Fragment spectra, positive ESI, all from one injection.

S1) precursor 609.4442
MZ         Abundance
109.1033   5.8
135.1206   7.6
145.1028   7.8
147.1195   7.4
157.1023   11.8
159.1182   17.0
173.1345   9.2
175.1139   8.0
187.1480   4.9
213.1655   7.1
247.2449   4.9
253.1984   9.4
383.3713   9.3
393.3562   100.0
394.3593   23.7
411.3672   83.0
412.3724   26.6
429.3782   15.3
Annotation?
The ion is C35H61O8+. A better scan would help confirm this. Retention 490 s.

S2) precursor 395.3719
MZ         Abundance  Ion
81.0724    16.7
95.0870    24.4       C7H11+
105.0711   24.5       C8H9+
107.0875   23.3       C8H11+
109.1026   16.7       C8H13+
117.0717   17.8       C9H9+
119.0863   18.2       C9H11+
131.0866   26.8       C10H11+
133.1026   53.4       C10H13+
135.1173   16.3       C10H15+
145.1030   100.0      C11H13+
147.1184   57.4       C11H15+
157.1023   25.6       C12H13+
159.1185   93.3       C12H15+
161.1341   22.9       C12H17+
173.1349   27.5       C13H17+
213.1669   19.2       C16H21+
395.3715   57.5       C29H47+ precursor
Best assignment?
Best ion formula, uncertain: C29H47+. A better scan would help confirm this. Retention 554 s.
Ranked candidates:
  Ikshusterol, CCC(CCC(C)C1CCC2C3C(O)C=C4CC(O)CCC4(C)C3CCC12C)C(C)C as [M+H-2H2O]+: 15%
  Stigmast-4-ene-3,6-diol, CCC(CCC(C)C1CCC2C3CC(O)C4=CC(O)CCC4(C)C3CCC12C)C(C)C as [M+H-2H2O]+: 4%
  CCC(CCC(C)C1CCC2C3C=CC4=CC=CCC4(C)C3CCC12C)C(C)C as [M+H]+: 3%
  something else: 78%

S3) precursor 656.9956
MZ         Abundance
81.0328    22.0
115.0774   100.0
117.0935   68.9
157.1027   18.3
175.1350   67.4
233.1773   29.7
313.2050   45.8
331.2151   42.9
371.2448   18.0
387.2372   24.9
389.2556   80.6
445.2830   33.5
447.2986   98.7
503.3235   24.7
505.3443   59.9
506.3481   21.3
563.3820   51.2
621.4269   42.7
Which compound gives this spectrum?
By mass alone: 115.0774 C6H11O2+. No confident formula. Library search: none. Retention 528 s.

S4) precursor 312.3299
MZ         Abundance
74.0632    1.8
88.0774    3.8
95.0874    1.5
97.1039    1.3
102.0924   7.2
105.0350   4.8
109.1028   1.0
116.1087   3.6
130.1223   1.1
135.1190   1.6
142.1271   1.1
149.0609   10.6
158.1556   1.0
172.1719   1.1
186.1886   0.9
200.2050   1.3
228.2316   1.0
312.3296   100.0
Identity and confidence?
Ion C20H42NO+, likely [M+H]+ of C20H41NO; structure open. Retention 550 s.

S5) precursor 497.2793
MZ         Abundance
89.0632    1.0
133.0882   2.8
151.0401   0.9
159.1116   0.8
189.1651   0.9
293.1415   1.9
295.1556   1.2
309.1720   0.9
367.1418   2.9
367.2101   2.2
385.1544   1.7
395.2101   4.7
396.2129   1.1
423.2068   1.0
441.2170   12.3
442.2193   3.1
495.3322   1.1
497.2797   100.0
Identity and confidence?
Mass differences fit C4H8 to 441.2170. No confident formula. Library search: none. Retention 460 s.

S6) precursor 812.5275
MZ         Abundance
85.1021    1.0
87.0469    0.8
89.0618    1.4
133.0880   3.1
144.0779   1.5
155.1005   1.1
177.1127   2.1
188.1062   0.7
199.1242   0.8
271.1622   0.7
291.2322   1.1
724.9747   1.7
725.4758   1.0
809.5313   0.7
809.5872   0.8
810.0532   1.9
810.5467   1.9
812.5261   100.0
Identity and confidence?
By mass alone: 89.0618 C4H9O2+, 85.1021 C6H13+. No confident formula. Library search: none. Retention 540 s.

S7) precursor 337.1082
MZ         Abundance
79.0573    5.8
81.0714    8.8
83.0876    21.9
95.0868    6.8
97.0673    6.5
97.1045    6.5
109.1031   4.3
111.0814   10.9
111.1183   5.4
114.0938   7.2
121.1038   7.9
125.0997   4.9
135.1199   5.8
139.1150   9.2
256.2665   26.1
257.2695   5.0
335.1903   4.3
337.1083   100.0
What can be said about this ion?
By mass alone: 111.1183 C8H15+, 109.1031 C8H13+, 95.0868 C7H11+, 83.0876 C6H11+, 81.0714 C6H9+. No confident formula. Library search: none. Retention 544 s.

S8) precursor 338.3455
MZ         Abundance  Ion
83.0873    96.7       C6H11+
95.0873    68.4       C7H11+
97.0663    44.8       C6H9O+
97.1029    81.2       C7H13+
100.0774   44.9       C5H10NO+
107.0877   55.3       C8H11+
109.1031   48.5       C8H13+
111.0824   46.7       C7H11O+
114.0930   68.9       C6H12NO+
121.1028   76.9       C9H13+
128.1090   45.4       C7H14NO+
135.1186   100.0      C10H15+
139.1131   42.3       C9H15O+
149.1341   72.5       C11H17+
163.1495   47.9       C12H19+
303.3083   48.2       C22H39+
321.3185   44.9       C22H41O+
338.3453   88.3       C22H44NO+ precursor
Which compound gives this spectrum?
Ion C22H44NO+, likely [M+H]+ of C22H43NO; structure open. Retention 552 s.

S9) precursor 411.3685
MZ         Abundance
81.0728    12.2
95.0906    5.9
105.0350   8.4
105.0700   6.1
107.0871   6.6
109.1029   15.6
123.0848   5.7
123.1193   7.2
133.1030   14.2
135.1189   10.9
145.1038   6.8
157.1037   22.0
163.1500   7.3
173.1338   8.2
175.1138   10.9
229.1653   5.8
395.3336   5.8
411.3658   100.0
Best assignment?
By mass alone: 163.1500 C12H19+, 135.1189 C10H15+, 109.1029 C8H13+, 107.0871 C8H11+. No confident formula. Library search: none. Retention 477 s.

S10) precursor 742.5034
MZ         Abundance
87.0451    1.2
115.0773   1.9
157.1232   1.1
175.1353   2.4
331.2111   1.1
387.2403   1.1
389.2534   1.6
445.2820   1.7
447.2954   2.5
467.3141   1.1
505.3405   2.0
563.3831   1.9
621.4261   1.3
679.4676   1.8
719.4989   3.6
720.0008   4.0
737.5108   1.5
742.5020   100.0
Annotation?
By mass alone: 115.0773 C6H11O2+, 87.0451 C4H7O2+. No confident formula. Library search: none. Retention 567 s.

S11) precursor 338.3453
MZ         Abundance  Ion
83.0876    84.0       C6H11+
93.0713    53.7       C7H9+
95.0869    78.8       C7H11+
97.0660    79.0       C6H9O+
97.1028    92.5       C7H13+
100.0769   62.7       C5H10NO+
107.0865   41.3       C8H11+
109.1039   43.5
111.1186   50.4       C8H15+
114.0927   86.1       C6H12NO+
121.1022   100.0      C9H13+
128.1090   47.7       C7H14NO+
135.1184   94.9       C10H15+
139.1127   55.5       C9H15O+
149.1340   73.5       C11H17+
303.3076   41.0       C22H39+
321.3166   52.8       C22H41O+
338.3456   74.5       C22H44NO+ precursor
What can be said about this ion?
A weak lead: FA 22:1 amide, C22H43NO, [M+H]+. Retention 584 s.

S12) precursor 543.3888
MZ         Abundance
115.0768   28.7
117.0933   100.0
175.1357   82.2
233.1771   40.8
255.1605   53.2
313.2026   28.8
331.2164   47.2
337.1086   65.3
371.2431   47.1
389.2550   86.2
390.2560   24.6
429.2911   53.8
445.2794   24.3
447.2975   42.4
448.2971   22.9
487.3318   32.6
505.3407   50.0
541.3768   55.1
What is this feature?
Mass differences fit C4H8 to 487.3318. By mass alone: 117.0933 C6H13O2+. No confident formula. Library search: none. Retention 470 s.

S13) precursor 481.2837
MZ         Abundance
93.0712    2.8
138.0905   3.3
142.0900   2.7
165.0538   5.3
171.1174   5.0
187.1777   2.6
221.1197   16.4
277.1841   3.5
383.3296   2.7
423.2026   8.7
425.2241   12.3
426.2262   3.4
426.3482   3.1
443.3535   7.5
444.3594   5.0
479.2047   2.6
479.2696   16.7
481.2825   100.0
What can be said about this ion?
Best ion formula, uncertain: C32H37N2O2+. A better scan would help confirm this. Retention 494 s.

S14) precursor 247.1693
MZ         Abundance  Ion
83.0601    4.3        C4H7N2+
107.0633   9.8
124.0881   100.0      C6H10N3+
125.0918   15.8
148.0888   28.7       C8H10N3+
165.1192   3.6
What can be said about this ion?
Best ion formula, uncertain: C12H19N6+. Retention 562 s.

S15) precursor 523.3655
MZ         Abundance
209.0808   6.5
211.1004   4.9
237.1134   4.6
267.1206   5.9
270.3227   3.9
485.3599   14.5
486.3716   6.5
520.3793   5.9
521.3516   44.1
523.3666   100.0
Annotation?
Best ion formula, uncertain: C28H52NaO7+. A better scan would help confirm this. Retention 516 s.

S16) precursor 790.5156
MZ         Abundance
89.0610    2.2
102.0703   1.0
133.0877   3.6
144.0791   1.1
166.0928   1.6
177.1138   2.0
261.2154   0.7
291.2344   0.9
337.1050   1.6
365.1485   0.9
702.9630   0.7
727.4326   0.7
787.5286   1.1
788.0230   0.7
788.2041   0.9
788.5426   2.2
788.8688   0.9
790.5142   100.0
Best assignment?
By mass alone: 89.0610 C4H9O2+. No confident formula. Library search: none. Retention 539 s.

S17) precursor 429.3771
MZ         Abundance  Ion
81.0713    6.8        C6H9+
95.0874    12.2       C7H11+
109.1029   7.9        C8H13+
123.1179   5.4        C9H15+
133.1032   5.9        C10H13+
135.1184   7.7        C10H15+
145.1021   4.7        C11H13+
147.1179   6.0        C11H15+
157.1031   6.9        C12H13+
159.1183   8.8        C12H15+
161.0968   4.8        C11H13O+
173.1344   4.5        C13H17+
175.1128   16.2       C12H15O+
253.1986   5.2
393.3558   11.3       C29H45+
411.3657   23.9       C29H47O+
412.3714   7.7
429.3771   100.0      C29H49O2+ precursor
Which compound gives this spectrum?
Tentatively CCC(CCC(C)C1CCC2C3C(=O)C=C4CC(O)CCC4(C)C3CCC12C)C(C)C or a related isomer (C29H48O2, [M+H]+). Retention 563 s.
Ranked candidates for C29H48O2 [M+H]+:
  CCC(CCC(C)C1CCC2C3C(=O)C=C4CC(O)CCC4(C)C3CCC12C)C(C)C: 20%
  6alpha-hydroxystigmast-4-en-3-one, CCC(CCC(C)C1CCC2C3CC(O)C4=CC(=O)CCC4(C)C3CCC12C)C(C)C: 10%
  CCC(CCC(C)C1CCC2C3C(C=O)=C4CC(O)CCC4(C)C3CCC12C)C(C)C: 5%
  something else: 65%

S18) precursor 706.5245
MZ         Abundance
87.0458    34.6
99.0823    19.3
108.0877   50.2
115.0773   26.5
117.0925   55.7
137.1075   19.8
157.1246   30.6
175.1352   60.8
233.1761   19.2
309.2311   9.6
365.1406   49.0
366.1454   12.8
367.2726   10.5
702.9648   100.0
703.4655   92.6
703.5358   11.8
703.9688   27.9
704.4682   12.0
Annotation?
By mass alone: 157.1246 C9H17O2+, 99.0823 C6H11O+, 87.0458 C4H7O2+. No confident formula. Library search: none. Retention 547 s.

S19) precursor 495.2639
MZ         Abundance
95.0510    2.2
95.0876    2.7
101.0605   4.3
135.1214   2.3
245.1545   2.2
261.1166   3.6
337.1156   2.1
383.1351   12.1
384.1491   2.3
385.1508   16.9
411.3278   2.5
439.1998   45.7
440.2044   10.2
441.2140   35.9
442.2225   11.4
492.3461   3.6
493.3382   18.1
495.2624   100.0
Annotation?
Best ion formula, uncertain: C30H40O4P+. A better scan would help confirm this. Retention 482 s.

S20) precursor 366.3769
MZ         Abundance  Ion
83.0875    92.1       C6H11+
95.0873    65.4       C7H11+
97.0660    35.9       C6H9O+
97.1027    100.0      C7H13+
100.0775   52.7       C5H10NO+
107.0870   45.7       C8H11+
111.0818   71.9       C7H11O+
111.1174   50.3       C8H15+
114.0915   52.7       C6H12NO+
121.1024   64.6       C9H13+
125.0974   58.9       C8H13O+
128.1072   36.2       C7H14NO+
135.1185   87.4       C10H15+
142.1253   36.8
149.1340   81.5       C11H17+
163.1481   43.3       C12H19+
284.2955   32.1       C18H38NO+
366.3771   63.9       C24H48NO+ precursor
Annotation?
A weak lead: FA 24:1 amide, C24H47NO, [M+H]+. Retention 589 s.

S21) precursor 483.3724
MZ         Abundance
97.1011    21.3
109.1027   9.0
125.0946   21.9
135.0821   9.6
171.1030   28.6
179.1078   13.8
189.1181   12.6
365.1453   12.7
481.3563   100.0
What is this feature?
By mass alone: 109.1027 C8H13+, 97.1011 C7H13+. No confident formula. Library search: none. Retention 516 s.

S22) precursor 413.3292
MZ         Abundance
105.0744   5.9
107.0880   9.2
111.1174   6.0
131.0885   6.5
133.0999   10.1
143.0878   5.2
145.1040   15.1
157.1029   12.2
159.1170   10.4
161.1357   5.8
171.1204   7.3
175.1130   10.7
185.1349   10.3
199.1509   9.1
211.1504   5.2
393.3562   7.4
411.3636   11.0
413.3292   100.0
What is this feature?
By mass alone: 111.1174 C8H15+. No confident formula. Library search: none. Retention 489 s.

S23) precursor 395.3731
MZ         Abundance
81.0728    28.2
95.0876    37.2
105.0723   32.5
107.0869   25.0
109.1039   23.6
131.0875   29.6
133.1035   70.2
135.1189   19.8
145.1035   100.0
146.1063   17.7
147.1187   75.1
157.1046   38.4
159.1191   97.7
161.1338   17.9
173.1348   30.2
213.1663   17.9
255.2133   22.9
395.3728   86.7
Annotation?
By mass alone: 135.1189 C10H15+, 107.0869 C8H11+, 95.0876 C7H11+. No confident formula. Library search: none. Retention 464 s.

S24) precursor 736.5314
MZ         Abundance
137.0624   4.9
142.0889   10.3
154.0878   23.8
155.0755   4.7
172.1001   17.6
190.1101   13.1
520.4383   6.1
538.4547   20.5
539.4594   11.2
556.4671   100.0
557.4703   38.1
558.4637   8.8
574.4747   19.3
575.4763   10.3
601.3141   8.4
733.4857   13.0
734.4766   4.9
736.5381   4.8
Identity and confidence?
Mass differences fit C6H10O5 to 574.4747, C6H12O6 to 556.4671. No confident formula. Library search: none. Retention 494 s.

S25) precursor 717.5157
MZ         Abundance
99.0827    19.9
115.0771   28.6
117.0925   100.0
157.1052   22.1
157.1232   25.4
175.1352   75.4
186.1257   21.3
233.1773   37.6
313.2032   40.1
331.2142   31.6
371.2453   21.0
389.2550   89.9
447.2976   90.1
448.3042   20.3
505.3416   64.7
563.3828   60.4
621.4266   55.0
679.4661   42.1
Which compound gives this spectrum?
Formula candidates: C39H73O11+, score 0.14. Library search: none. Retention 547 s.

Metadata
Instrument: maXis
Run details: material: swab
Dataset: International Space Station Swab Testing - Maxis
